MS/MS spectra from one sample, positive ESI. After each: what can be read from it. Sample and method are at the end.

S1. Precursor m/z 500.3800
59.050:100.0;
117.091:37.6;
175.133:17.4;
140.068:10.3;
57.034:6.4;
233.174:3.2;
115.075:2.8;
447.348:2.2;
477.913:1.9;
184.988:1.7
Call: Likely PPG (8), CC(O)COC(C)COC(C)COC(C)COC(C)COC(C)COC(C)COC(C)CO (C24H50O9, [M+NH4]+). Likely class: Organooxygen compounds. Elutes at 227 s.
Annotated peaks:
  57.034 C3H5O+
  59.050 C3H7O+
  117.091 C6H13O2+
  175.133 C9H19O3+
Chance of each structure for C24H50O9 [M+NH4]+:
  0.72 PPG (8), CC(O)COC(C)COC(C)COC(C)COC(C)COC(C)COC(C)COC(C)CO
  0.06 CC(O)COC(C)COC(C)COC(C)COCC(C)OCC(C)OCC(C)OCC(C)O
  0.22 none of these

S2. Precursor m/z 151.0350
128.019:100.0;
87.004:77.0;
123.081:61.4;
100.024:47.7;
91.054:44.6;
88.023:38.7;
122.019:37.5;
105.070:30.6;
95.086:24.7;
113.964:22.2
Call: Unknown. Elutes at 213 s.

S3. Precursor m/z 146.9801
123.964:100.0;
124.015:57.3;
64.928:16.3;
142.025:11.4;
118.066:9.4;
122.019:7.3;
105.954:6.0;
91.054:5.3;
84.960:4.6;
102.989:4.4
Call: No confident match or formula. Elutes at 229 s.

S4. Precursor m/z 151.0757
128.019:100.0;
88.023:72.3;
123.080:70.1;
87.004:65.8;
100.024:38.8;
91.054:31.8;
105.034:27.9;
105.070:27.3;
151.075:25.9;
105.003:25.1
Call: The ion is C9H11O2+. May be an in-source fragment. Some main peaks are unassigned, so the spectrum may be mixed. Elutes at 216 s.

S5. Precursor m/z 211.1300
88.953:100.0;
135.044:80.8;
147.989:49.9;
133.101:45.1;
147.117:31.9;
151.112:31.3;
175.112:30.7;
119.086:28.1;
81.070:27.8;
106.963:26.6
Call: Not annotated. Elutes at 227 s.

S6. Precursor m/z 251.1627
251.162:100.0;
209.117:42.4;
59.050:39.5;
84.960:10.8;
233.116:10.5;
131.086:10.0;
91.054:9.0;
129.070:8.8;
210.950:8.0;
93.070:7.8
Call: Mass differences fit C3H6 to 209.117. By mass alone: 131.086 C10H11+, 93.070 C7H9+, 91.054 C7H7+, 59.050 C3H7O+. Possible markers: 91.054 (benzyl or tropylium). Elutes at 211 s.

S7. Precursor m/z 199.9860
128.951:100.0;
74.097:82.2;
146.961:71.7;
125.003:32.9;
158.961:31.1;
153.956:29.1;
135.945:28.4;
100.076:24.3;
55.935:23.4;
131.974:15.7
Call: Reads as inorganic or metal-containing ion. Elutes at 220 s.

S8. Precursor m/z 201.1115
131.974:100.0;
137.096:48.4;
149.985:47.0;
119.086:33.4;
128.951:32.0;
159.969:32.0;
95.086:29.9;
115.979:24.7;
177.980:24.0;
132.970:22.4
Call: The ion is C10H17O4+. This ion alone may not settle the call. Some main peaks are unassigned, so the spectrum may be mixed. Elutes at 227 s.

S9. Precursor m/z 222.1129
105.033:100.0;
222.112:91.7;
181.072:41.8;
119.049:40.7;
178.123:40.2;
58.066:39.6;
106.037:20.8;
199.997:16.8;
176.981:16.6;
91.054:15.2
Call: The ion is C12H16NO3+. A better scan would help confirm this. Elutes at 229 s.
Annotated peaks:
  58.066 C3H8N+
  91.054 C7H7+
  105.033 C7H5O+
  119.049 C8H7O+
  178.123 C11H16NO+ (CO2 lost)
  222.112 C12H16NO3+ precursor

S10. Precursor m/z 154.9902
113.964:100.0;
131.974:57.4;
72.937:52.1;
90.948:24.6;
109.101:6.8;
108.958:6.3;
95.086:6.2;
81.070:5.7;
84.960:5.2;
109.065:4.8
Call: Reads as inorganic or metal-containing ion. Elutes at 217 s.

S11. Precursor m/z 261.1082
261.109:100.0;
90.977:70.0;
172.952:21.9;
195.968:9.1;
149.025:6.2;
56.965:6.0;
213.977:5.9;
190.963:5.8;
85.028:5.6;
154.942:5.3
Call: Reads as inorganic or metal-containing ion. A better scan would help confirm this. Elutes at 219 s.

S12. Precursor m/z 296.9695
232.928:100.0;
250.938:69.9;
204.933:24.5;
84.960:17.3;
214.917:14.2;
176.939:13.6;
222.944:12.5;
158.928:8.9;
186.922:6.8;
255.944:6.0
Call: Reads as inorganic or metal-containing ion. Elutes at 228 s.

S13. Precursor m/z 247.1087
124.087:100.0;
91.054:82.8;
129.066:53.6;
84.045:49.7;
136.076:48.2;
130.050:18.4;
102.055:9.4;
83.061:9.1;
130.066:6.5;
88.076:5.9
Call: Likely Antineoplaston A10, O=C1CCC(NC(=O)Cc2ccccc2)C(=O)N1 (C13H14N2O3, [M+H]+). Likely class: Carboxylic acids and derivatives. Elutes at 224 s.
Annotated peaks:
  83.061 C4H7N2+
  84.045 C4H6NO+
  88.076 C4H10NO+
  91.054 C7H7+ benzyl/tropylium
  102.055 C4H8NO2+
  129.066 C5H9N2O2+
  130.050 C5H8NO3+
  130.066 C9H8N+
  136.076 C8H10NO+
Chance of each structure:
  0.78 Antineoplaston A10, O=C1CCC(NC(=O)Cc2ccccc2)C(=O)N1 as [M+H]+
  0.14 Phenylacetylglutamine, NC(=O)CCC(NC(=O)Cc1ccccc1)C(=O)O as [M+H-H2O]+
  0.08 none of these

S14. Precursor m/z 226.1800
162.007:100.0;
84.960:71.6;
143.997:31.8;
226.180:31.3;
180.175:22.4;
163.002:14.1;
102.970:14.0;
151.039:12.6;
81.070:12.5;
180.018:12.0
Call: Best ion formula, uncertain: C13H24NO2+. Some main peaks are unassigned, so the spectrum may be mixed. Elutes at 223 s.

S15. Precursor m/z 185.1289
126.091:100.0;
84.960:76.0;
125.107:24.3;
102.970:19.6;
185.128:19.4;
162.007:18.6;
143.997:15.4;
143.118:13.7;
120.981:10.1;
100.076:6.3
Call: C9H17N2O2+; most likely C9H16N2O2 as [M+H]+. No structure assigned. Elutes at 225 s.

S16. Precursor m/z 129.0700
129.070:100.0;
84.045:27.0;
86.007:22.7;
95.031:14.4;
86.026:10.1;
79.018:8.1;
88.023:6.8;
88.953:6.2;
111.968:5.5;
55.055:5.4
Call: Best ion formula, uncertain: C10H9+. Elutes at 215 s.

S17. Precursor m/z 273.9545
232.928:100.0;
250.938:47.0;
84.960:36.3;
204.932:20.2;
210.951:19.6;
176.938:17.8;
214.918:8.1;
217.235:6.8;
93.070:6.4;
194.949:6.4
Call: Reads as inorganic or metal-containing ion. Elutes at 226 s.

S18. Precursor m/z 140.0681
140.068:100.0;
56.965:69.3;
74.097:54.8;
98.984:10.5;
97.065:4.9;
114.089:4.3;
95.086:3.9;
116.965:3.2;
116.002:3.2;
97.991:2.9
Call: Unassigned. Elutes at 219 s.

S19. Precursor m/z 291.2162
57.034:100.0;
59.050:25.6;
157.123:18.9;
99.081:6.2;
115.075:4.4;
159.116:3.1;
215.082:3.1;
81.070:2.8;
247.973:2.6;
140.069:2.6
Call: [M+H]+ of C15H30O5; a weak lead is C=CCOCC(C)OCC(C)OCC(C)OCC(C)O or something close to it. Elutes at 221 s.
Annotated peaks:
  57.034 C3H5O+
  59.050 C3H7O+
  99.081 C6H11O+
  115.075 C6H11O2+
  157.123 C9H17O2+
Chance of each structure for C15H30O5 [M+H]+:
  0.40 C=CCOCC(C)OCC(C)OCC(C)OCC(C)O
  0.18 2-[2-[2-(2-prop-2-enoxypropoxy)propoxy]propoxy]propan-1-ol, C=CCOC(C)COC(C)COC(C)COC(C)CO
  0.42 none of these

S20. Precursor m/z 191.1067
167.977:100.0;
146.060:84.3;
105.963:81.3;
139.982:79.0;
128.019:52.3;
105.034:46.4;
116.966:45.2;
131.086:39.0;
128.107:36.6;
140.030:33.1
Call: Best ion formula, uncertain: C12H15O2+. Some main peaks are unassigned, so the spectrum may be mixed. Elutes at 223 s.

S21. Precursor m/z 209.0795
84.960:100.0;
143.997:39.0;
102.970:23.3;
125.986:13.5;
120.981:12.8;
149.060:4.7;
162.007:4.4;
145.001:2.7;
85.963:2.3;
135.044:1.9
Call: Best ion formula, uncertain: C9H14NaO4+. This ion alone may not settle the call. Some main peaks are unassigned, so the spectrum may be mixed. Elutes at 215 s.

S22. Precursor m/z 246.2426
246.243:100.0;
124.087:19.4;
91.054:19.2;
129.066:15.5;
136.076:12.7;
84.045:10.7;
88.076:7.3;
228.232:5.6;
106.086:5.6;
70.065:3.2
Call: The ion is C14H32NO2+. Elutes at 222 s.

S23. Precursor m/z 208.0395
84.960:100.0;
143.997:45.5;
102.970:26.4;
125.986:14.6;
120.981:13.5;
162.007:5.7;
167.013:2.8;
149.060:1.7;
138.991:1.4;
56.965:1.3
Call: Reads as calcium adduct ion (CaC7H10N3O2+). Elutes at 228 s.

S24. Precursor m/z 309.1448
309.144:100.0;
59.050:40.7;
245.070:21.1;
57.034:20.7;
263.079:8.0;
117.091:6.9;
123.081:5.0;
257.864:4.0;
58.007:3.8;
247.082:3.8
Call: Best ion formula, uncertain: C15H21N2O5+. This spectrum alone may not be enough to confirm it. Elutes at 224 s.
Annotated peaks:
  57.034 C3H5O+
  59.050 C3H7O+
  117.091 C6H13O2+
  123.081 C8H11O+
  263.079 C13H13NO5+•
  309.144 C15H21N2O5+ precursor

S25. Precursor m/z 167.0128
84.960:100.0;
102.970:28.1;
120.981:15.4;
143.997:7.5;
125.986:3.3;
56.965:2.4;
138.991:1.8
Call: Reads as inorganic or metal-containing ion. Elutes at 212 s.

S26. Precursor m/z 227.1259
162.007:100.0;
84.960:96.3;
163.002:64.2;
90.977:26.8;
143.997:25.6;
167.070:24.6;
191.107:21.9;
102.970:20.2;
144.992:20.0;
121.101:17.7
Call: Best ion formula, uncertain: C10H20NaO4+. This spectrum alone may not be enough to confirm it. Some main peaks are unassigned, so the spectrum may be mixed. Elutes at 212 s.

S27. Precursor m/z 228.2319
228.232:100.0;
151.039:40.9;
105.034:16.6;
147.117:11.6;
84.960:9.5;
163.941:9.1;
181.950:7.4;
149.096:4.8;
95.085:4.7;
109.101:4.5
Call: The ion is C14H30NO+. A better scan would help confirm this. Elutes at 229 s.

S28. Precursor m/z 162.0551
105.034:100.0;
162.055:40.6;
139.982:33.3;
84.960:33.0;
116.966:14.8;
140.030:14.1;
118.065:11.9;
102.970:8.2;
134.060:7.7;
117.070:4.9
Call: Best ion formula, uncertain: C9H8NO2+. Elutes at 217 s.
Annotated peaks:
  105.034 C7H5O+ (C2H3NO lost)
  118.065 C8H8N+ (CO2 lost)
  134.060 C8H8NO+ (CO lost)
  162.055 C9H8NO2+ precursor
Chance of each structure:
  0.30 Hippuric acid, O=C(O)CNC(=O)c1ccccc1 as [M+H-H2O]+
  0.03 2-phenyloxazol-5(4H)-one, O=C1CN=C(c2ccccc2)O1 as [M+H]+
  0.67 none of these

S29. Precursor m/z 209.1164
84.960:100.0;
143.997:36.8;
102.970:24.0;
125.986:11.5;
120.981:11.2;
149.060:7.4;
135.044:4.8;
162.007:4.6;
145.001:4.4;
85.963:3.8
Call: Best ion formula, uncertain: C12H17O3+. A better scan would help confirm this. Some main peaks are unassigned, so the spectrum may be mixed. Elutes at 217 s.

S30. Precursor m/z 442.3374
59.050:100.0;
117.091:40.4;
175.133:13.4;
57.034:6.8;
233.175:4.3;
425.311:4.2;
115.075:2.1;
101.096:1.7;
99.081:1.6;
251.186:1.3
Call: Likely PPG (7), CC(O)COC(C)COC(C)COC(C)COC(C)COC(C)COC(C)CO (C21H44O8, [M+NH4]+). Likely class: Organooxygen compounds. Elutes at 210 s.
Annotated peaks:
  57.034 C3H5O+
  59.050 C3H7O+
  117.091 C6H13O2+
  175.133 C9H19O3+
  233.175 C12H25O4+
  425.311 C21H45O8+ (NH3 lost)
Chance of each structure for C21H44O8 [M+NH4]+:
  0.86 PPG (7), CC(O)COC(C)COC(C)COC(C)COC(C)COC(C)COC(C)CO
  0.03 CC(O)COCC(C)OCC(C)OCC(C)OCC(C)OCC(C)OCC(C)O
  0.11 none of these

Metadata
Mass spectrometer: Q Exactive
Sample metadata: method: C18 positive ESI, Q Exactive; run type: blank
Data set: Amerindians UrbanizationGradient
